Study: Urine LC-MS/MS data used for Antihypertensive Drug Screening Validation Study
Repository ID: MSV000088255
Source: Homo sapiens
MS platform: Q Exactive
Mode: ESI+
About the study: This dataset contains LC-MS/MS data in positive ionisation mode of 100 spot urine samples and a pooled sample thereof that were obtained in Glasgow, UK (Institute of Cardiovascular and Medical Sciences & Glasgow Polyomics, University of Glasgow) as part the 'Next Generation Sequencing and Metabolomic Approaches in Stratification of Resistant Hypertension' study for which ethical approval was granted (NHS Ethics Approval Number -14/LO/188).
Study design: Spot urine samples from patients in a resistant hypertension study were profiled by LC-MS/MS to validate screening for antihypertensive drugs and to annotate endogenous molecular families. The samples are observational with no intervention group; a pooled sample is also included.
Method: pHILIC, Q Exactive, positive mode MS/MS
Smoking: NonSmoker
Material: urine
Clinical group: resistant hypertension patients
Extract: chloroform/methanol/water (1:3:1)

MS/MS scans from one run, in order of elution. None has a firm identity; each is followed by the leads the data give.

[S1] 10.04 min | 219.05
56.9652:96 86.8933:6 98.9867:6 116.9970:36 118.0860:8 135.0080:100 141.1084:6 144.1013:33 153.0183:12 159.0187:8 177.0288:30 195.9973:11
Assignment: Probably not a sample metabolite as such: calcium adduct ion, CaC3H14N3O4Na+. Estimated probability 0.62.

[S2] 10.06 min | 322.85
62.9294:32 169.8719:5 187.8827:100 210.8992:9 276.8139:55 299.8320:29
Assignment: Reads as inorganic or metal-containing ion. Estimated probability 0.80.

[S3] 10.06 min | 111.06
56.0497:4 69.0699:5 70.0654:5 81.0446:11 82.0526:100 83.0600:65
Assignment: Unassigned.

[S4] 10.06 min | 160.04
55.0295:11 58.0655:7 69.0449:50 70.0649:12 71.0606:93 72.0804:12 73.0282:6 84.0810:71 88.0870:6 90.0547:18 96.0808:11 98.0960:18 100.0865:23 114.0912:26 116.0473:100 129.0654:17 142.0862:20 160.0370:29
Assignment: By mass alone: 71.0606 C3H7N2+, 69.0449 C3H5N2+, 55.0295 C2H3N2+.

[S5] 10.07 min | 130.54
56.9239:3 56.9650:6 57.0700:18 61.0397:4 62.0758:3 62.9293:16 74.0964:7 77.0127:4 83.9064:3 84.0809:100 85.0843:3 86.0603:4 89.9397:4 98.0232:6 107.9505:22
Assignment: Not annotated.

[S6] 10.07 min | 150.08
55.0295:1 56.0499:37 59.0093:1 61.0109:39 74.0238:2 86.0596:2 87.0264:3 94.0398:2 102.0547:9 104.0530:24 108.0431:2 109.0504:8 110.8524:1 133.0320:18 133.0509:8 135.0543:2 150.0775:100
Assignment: By mass alone: 56.0499 C3H6N+.

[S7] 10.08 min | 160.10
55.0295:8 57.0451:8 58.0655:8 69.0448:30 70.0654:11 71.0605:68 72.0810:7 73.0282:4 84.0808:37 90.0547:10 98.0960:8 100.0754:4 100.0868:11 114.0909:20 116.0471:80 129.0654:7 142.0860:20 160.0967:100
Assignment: No annotation.

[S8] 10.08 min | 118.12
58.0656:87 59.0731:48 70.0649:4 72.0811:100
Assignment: By mass alone: 72.0811 C4H10N+, 58.0656 C3H8N+.
